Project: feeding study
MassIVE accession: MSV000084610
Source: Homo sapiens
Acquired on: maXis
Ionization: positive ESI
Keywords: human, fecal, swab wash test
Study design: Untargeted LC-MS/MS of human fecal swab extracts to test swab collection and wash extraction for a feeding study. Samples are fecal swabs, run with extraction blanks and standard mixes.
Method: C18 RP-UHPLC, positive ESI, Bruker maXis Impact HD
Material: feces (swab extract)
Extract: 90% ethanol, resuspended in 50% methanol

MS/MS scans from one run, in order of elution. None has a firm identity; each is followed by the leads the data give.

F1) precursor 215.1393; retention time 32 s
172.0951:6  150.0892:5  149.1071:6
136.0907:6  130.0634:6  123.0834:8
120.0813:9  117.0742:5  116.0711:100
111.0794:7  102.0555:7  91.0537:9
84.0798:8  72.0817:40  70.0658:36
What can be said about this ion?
[M+H]+ of C10H18N2O3; probably Valylproline, CC(C)C(N)C(=O)N1CCCC1C(=O)O or a near isomer. Class: Carboxylic acids and derivatives.
Chance of each structure for C10H18N2O3 [M+H]+: 73% Valylproline, CC(C)C(N)C(=O)N1CCCC1C(=O)O | 27% other
Peaks: m/z 172.0951 C8H14NO3+ loss of C2H5N | m/z 149.1071 C9H13N2+ loss of CH6O3 | m/z 130.0634 C9H8N+ loss of CH11NO3 | m/z 120.0813 C8H10N+ loss of C2H9NO3 | m/z 116.0711 C5H10NO2+ loss of C5H9NO | m/z 111.0794 C7H11O+ | m/z 102.0555 C4H8NO2+ | m/z 91.0537 C7H7+ | m/z 84.0798 C5H10N+ | m/z 72.0817 C4H10N+ | m/z 70.0658 C4H8N+

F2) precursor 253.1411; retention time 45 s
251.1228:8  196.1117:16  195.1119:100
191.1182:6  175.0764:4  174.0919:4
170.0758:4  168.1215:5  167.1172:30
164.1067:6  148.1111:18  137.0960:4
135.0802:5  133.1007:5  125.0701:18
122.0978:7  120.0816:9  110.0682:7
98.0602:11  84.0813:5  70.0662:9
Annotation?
Tentative composition C14H21O4+. The call may need more than this one scan. Some main peaks are unassigned, so the spectrum may be mixed.

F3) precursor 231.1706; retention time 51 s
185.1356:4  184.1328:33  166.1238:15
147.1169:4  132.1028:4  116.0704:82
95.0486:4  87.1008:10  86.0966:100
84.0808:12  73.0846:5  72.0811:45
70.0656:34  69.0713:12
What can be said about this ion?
Tentatively H-Ile-Val-OH, CCC(C)C(N)C(=O)NC(C(=O)O)C(C)C or a related isomer (C11H22N2O3, [M+H]+).
Chance of each structure for C11H22N2O3 [M+H]+: 11% H-Ile-Val-OH, CCC(C)C(N)C(=O)NC(C(=O)O)C(C)C | 9% Leucylvaline, CC(C)CC(N)C(=O)NC(C(=O)O)C(C)C | 80% other
Peaks: m/z 184.1328 C10H18NO2+ loss of CH5NO | m/z 166.1238 C10H16NO+ loss of CH7NO2 | m/z 132.1028 C6H14NO2+ loss of C5H9NO | m/z 116.0704 C5H10NO2+ | m/z 95.0486 C6H7O+ | m/z 86.0966 C5H12N+ | m/z 84.0808 C5H10N+ | m/z 72.0811 C4H10N+ | m/z 70.0656 C4H8N+ | m/z 69.0713 C5H9+

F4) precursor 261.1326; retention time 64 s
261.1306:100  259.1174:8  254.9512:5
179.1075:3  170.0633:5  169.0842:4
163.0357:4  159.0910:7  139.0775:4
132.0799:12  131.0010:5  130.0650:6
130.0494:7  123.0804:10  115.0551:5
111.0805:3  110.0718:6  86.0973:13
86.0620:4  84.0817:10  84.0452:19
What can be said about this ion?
Low-mass fragments fit 86.0973 C5H12N+, 84.0817 C5H10N+, 84.0452 C4H6NO+. Possible markers: 86.0973 (leucine or isoleucine immonium), 84.0817 (lysine or pipecolate immonium), 84.0452 (glutamate or glutamine fragment).

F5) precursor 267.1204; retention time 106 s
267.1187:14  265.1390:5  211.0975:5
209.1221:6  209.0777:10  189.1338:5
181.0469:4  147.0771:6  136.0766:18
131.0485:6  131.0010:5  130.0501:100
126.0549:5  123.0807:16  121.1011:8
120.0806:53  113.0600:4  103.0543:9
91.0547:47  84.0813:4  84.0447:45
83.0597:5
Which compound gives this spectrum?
Low-mass fragments fit 91.0547 C7H7+, 84.0447 C4H6NO+. Possible markers: 91.0547 (benzyl or tropylium), 84.0447 (glutamate or glutamine fragment).

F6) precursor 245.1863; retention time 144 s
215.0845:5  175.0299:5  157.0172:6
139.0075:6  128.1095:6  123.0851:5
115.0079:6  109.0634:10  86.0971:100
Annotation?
C12H25N2O3+; most likely C12H24N2O3 as [M+H]+. No structure assigned. A better scan would help confirm this.
Chance of each structure for C12H24N2O3 [M+H]+: 11% Leucylleucine, CC(C)CC(N)C(=O)NC(CC(C)C)C(=O)O | 6% H-Leu-Ile-OH, CCC(C)C(NC(=O)C(N)CC(C)C)C(=O)O | 83% other
Peaks: m/z 109.0634 C7H9O+ | m/z 86.0971 C5H12N+

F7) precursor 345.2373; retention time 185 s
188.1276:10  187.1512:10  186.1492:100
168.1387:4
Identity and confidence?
C17H33N2O5+; most likely C17H32N2O5 as [M+H]+. No structure assigned.
Peaks: m/z 188.1276 C9H18NO3+ | m/z 186.1492 C10H20NO2+ | m/z 168.1387 C10H18NO+

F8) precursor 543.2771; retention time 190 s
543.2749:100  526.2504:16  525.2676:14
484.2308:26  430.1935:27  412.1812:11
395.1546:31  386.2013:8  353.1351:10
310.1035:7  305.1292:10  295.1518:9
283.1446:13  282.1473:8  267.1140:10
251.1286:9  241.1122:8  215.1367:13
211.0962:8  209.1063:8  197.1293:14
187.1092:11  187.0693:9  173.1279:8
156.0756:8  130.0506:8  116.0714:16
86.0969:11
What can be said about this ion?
Neutral losses: NH3 to 526.2504, H2O to 525.2676. Low-mass fragments fit 116.0714 C5H10NO2+, 86.0969 C5H12N+. Possible markers: 86.0969 (leucine or isoleucine immonium). Candidate ion formulas, none certain: C28H39N4O7+ (score 0.21, explains 100%); C26H40N4NaO7+ (score 0.08, explains 100%).

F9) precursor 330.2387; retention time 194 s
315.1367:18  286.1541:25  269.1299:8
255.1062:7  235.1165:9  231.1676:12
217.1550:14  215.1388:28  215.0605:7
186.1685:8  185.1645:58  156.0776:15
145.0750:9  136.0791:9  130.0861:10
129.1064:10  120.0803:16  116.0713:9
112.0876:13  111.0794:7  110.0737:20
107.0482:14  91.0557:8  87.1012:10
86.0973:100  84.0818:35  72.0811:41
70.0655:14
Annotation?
Tentative composition C16H32N3O4+.
Chance of each structure for C16H31N3O4 [M+H]+: 21% Leu-Val-Val, CC(C)CC(N)C(=O)NC(C(=O)NC(C(=O)O)C(C)C)C(C)C | 9% Val-Ile-Val, CCC(C)C(NC(=O)C(N)C(C)C)C(=O)NC(C(=O)O)C(C)C | 8% Ile-Val-Val, CCC(C)C(N)C(=O)NC(C(=O)NC(C(=O)O)C(C)C)C(C)C | 62% other
Peaks: m/z 217.1550 C10H21N2O3+ | m/z 215.1388 C10H19N2O3+ | m/z 185.1645 C10H21N2O+ | m/z 156.0776 C6H10N3O2+ | m/z 145.0750 C9H9N2+ | m/z 130.0861 C6H12NO2+ | m/z 120.0803 C8H10N+ | m/z 116.0713 C5H10NO2+ | m/z 112.0876 C5H10N3+ | m/z 107.0482 C7H7O+ | m/z 91.0557 C7H7+ | m/z 86.0973 C5H12N+ | m/z 84.0818 C5H10N+ | m/z 72.0811 C4H10N+ | m/z 70.0655 C4H8N+

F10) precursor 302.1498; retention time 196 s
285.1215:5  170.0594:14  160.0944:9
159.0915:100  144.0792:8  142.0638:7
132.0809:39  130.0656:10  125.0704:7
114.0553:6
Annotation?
[M+H]+ of C16H19N3O3; probably trp-pro, NC(Cc1c[nH]c2ccccc12)C(=O)N1CCCC1C(=O)O or a near isomer. Class: Carboxylic acids and derivatives.
Chance of each structure for C16H19N3O3 [M+H]+: 84% trp-pro, NC(Cc1c[nH]c2ccccc12)C(=O)N1CCCC1C(=O)O | 16% other
Peaks: m/z 285.1215 C16H17N2O3+ loss of NH3 | m/z 170.0594 C11H8NO+ | m/z 159.0915 C10H11N2+ | m/z 144.0792 C10H10N+ | m/z 142.0638 C10H8N+ | m/z 132.0809 C9H10N+ | m/z 130.0656 C9H8N+ | m/z 125.0704 C6H9N2O+ | m/z 114.0553 C5H8NO2+

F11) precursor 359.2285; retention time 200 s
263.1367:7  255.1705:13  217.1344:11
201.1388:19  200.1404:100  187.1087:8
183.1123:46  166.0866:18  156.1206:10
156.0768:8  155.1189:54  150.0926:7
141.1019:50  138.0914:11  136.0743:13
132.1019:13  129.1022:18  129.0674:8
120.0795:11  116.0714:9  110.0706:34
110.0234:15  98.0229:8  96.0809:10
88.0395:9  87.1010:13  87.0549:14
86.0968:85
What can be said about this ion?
C16H31N4O5+; most likely C16H30N4O5 as [M+H]+. No structure assigned. Class: Polypeptides.
Chance of each structure for C16H30N4O5 [M+H]+: 30% Asn-Leu-Leu, CC(C)CC(NC(=O)C(CC(C)C)NC(=O)C(N)CC(N)=O)C(=O)O | 70% other
Peaks: m/z 255.1705 C13H23N2O3+ | m/z 217.1344 C13H17N2O+ | m/z 201.1388 C13H17N2+ | m/z 200.1404 C9H18N3O2+ | m/z 187.1087 C8H15N2O3+ | m/z 183.1123 C9H15N2O2+ | m/z 166.0866 C9H12NO2+ | m/z 156.0768 C6H10N3O2+ | m/z 155.1189 C8H15N2O+ | m/z 150.0926 C9H12NO+ | m/z 141.1019 C7H13N2O+ | m/z 138.0914 C8H12NO+ | m/z 132.1019 C6H14NO2+ | m/z 129.1022 C6H13N2O+ | m/z 129.0674 C5H9N2O2+ | m/z 120.0795 C8H10N+ | m/z 116.0714 C5H10NO2+ | m/z 110.0706 C5H8N3+ | m/z 110.0234 C5H4NO2+ | m/z 98.0229 C4H4NO2+ | m/z 96.0809 C6H10N+ | m/z 88.0395 C3H6NO2+ | m/z 87.0549 C3H7N2O+ | m/z 86.0968 C5H12N+

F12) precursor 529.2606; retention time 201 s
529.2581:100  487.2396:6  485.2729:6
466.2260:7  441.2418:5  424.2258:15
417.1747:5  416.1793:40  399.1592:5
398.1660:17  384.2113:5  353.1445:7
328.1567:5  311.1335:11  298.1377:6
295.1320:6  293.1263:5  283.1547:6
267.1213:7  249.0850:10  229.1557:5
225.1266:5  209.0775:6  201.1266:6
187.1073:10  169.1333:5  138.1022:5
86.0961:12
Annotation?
Neutral losses: CO2 to 485.2729. Low-mass fragments fit 86.0961 C5H12N+. Possible markers: 86.0961 (leucine or isoleucine immonium).

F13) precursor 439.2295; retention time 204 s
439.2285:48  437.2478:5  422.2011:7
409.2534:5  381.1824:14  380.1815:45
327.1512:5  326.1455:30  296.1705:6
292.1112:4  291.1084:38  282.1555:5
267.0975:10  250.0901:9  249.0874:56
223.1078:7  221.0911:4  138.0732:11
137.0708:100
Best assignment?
Unknown.

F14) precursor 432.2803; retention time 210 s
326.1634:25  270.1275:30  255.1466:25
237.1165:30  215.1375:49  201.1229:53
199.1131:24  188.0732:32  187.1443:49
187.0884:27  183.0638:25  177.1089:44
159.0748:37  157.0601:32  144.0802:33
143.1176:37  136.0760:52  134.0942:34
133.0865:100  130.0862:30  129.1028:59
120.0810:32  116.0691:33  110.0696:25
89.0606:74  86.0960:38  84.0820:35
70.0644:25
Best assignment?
Composition C18H42NO10+; not identified further. This ion alone may not settle the call.

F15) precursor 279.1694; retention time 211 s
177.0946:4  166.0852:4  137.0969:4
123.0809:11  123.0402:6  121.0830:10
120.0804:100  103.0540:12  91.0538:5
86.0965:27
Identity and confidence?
Tentatively 2-[[(2S)-2-amino-3-phenylpropanoyl]amino]hexanoic acid, CCCCC(NC(=O)C(N)Cc1ccccc1)C(=O)O or a related isomer (C15H22N2O3, [M+H]+). Class: Carboxylic acids and derivatives.
Peaks: m/z 166.0852 C9H12NO2+ | m/z 137.0969 C9H13O+ | m/z 120.0804 C8H10N+ | m/z 103.0540 C8H7+ | m/z 91.0538 C7H7+ | m/z 86.0965 C5H12N+

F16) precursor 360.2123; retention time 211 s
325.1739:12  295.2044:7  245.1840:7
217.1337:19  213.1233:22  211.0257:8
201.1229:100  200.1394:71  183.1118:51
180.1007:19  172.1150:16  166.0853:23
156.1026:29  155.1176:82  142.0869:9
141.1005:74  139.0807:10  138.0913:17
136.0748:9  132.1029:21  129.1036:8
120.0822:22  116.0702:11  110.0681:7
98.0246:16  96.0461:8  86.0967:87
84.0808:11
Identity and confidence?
C16H30N3O6+; most likely C16H29N3O6 as [M+H]+. No structure assigned.
Chance of each structure for C16H29N3O6 [M+H]+: 6% Asp-Leu-Leu, CC(C)CC(NC(=O)C(CC(C)C)NC(=O)C(N)CC(=O)O)C(=O)O | 4% Asp-Ile-Leu, CCC(C)C(NC(=O)C(N)CC(=O)O)C(=O)NC(CC(C)C)C(=O)O | 4% Asp-Ile-Ile, CCC(C)C(NC(=O)C(NC(=O)C(N)CC(=O)O)C(C)CC)C(=O)O | 3% Asp-Leu-Ile, CCC(C)C(NC(=O)C(CC(C)C)NC(=O)C(N)CC(=O)O)C(=O)O | 83% other
Peaks: m/z 325.1739 C16H25N2O5+ loss of H2O + NH3 | m/z 245.1840 C12H25N2O3+ | m/z 217.1337 C13H17N2O+ | m/z 213.1233 C10H17N2O3+ | m/z 201.1229 C9H17N2O3+ | m/z 200.1394 C9H18N3O2+ | m/z 183.1118 C9H15N2O2+ | m/z 180.1007 C10H14NO2+ | m/z 166.0853 C9H12NO2+ | m/z 156.1026 C8H14NO2+ | m/z 155.1176 C8H15N2O+ | m/z 142.0869 C7H12NO2+ | m/z 138.0913 C8H12NO+ | m/z 136.0748 C8H10NO+ | m/z 132.1029 C6H14NO2+ | m/z 129.1036 C6H13N2O+ | m/z 120.0822 C8H10N+ | m/z 116.0702 C5H10NO2+ | m/z 98.0246 C4H4NO2+ | m/z 96.0461 C5H6NO+ | m/z 86.0967 C5H12N+ | m/z 84.0808 C5H10N+

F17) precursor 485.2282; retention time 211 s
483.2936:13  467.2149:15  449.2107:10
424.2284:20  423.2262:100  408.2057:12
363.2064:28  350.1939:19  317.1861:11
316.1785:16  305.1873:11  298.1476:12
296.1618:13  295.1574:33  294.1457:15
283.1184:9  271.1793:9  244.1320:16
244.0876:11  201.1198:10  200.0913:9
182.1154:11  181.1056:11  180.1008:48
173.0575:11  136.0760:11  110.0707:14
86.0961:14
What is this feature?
Neutral losses: H2O to 467.2149, 2 H2O to 449.2107. Low-mass fragments fit 86.0961 C5H12N+.

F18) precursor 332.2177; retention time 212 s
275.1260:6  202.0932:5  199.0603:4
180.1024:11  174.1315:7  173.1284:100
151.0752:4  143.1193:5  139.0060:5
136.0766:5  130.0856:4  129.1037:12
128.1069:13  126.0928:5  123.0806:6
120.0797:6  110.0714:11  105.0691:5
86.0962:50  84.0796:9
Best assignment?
C15H30N3O5+; most likely C15H29N3O5 as [M+H]+. No structure assigned.
Chance of each structure for C15H29N3O5 [M+H]+: 8% Ser-Leu-Leu, CC(C)CC(NC(=O)C(CC(C)C)NC(=O)C(N)CO)C(=O)O | 5% Ser-Leu-Ile, CCC(C)C(NC(=O)C(CC(C)C)NC(=O)C(N)CO)C(=O)O | 5% Ser-Ile-Ile, CCC(C)C(NC(=O)C(NC(=O)C(N)CO)C(C)CC)C(=O)O | 4% Ser-Ile-Leu, CCC(C)C(NC(=O)C(N)CO)C(=O)NC(CC(C)C)C(=O)O | 78% other
Peaks: m/z 180.1024 C10H14NO2+ | m/z 173.1284 C8H17N2O2+ | m/z 151.0752 C9H11O2+ | m/z 143.1193 C7H15N2O+ | m/z 136.0766 C8H10NO+ | m/z 130.0856 C6H12NO2+ | m/z 129.1037 C6H13N2O+ | m/z 128.1069 C7H14NO+ | m/z 126.0928 C7H12NO+ | m/z 120.0797 C8H10N+ | m/z 110.0714 C5H8N3+ | m/z 105.0691 C8H9+ | m/z 86.0962 C5H12N+ | m/z 84.0796 C5H10N+

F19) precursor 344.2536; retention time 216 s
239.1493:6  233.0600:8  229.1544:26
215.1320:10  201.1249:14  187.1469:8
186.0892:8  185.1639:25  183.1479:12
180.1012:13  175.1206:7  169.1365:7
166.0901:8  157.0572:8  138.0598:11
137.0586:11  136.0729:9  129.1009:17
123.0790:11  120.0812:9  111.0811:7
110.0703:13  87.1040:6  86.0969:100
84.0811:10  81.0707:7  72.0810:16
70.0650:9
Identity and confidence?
C17H34N3O4+; most likely C17H33N3O4 as [M+H]+. No structure assigned. A better scan would help confirm this.
Peaks: m/z 229.1544 C11H21N2O3+ | m/z 201.1249 C9H17N2O3+ | m/z 187.1469 C14H19+ | m/z 185.1639 C10H21N2O+ | m/z 183.1479 C10H19N2O+ | m/z 180.1012 C10H14NO2+ | m/z 129.1009 C6H13N2O+ | m/z 120.0812 C8H10N+ | m/z 111.0811 C7H11O+ | m/z 110.0703 C5H8N3+ | m/z 86.0969 C5H12N+ | m/z 84.0811 C5H10N+ | m/z 81.0707 C6H9+ | m/z 72.0810 C4H10N+ | m/z 70.0650 C4H8N+
